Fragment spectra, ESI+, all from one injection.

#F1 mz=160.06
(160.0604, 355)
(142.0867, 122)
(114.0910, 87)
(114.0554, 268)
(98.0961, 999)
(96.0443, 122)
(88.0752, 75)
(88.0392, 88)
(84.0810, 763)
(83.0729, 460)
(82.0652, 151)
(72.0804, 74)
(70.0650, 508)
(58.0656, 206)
Small ions: 114.0554 C5H8NO2+, 96.0443 C5H6NO+, 88.0752 C4H10NO+, 88.0392 C3H6NO2+, 84.0810 C5H10N+, 82.0652 C5H8N+, 72.0804 C4H10N+, 70.0650 C4H8N+, 58.0656 C3H8N+. Retention time: 589 s.

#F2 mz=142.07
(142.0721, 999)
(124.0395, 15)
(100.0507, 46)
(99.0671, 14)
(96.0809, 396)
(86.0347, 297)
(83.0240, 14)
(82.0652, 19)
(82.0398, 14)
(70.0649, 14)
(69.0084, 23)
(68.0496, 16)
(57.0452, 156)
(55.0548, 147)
Small ions: 96.0809 C6H10N+, 55.0548 C4H7+. Retention time: 588 s.

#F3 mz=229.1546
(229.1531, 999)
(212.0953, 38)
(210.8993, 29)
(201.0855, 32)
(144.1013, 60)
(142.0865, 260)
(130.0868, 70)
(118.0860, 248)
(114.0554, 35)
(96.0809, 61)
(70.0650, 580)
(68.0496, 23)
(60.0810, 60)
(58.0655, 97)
Small ions: 142.0865 C7H12NO2+, 130.0868 C6H12NO2+, 118.0860 C5H12NO2+, 114.0554 C5H8NO2+, 96.0809 C6H10N+, 70.0650 C4H8N+, 60.0810 C3H10N+, 58.0655 C3H8N+. Retention time: 591 s.

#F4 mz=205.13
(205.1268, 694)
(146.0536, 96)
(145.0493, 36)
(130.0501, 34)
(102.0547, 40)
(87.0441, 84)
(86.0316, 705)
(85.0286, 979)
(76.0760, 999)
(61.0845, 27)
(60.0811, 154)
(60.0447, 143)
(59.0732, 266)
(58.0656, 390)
Small ions: 76.0760 C3H10NO+, 60.0811 C3H10N+, 60.0447 C2H6NO+, 58.0656 C3H8N+. Retention time: 588 s.

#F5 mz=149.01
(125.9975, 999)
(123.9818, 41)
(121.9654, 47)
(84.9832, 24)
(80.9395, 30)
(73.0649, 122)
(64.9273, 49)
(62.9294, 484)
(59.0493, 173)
No annotation. Retention time: 583 s.

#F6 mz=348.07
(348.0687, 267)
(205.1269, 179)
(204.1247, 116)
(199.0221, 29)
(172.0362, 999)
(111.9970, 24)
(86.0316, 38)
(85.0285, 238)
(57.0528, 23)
Small ions: 85.0285 C4H5O2+. Retention time: 576 s.

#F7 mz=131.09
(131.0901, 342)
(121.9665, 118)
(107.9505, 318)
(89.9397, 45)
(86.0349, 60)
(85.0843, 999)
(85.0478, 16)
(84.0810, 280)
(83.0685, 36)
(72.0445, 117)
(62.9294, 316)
No annotation. Retention time: 581 s.

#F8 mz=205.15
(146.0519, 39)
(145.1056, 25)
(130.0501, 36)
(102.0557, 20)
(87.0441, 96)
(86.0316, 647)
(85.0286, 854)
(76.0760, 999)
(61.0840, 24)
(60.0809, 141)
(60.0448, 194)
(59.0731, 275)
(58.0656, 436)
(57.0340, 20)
Small ions: 60.0809 C3H10N+, 58.0656 C3H8N+. Retention time: 588 s.

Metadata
Organism or sample type: Homo sapiens
Acquired on: Q Exactive
Sample: clinical group: resistant hypertension patients; extract: chloroform/methanol/water (1:3:1); smoking: NonSmoker; method: pHILIC, Q Exactive, positive mode MS/MS; material: urine
Study: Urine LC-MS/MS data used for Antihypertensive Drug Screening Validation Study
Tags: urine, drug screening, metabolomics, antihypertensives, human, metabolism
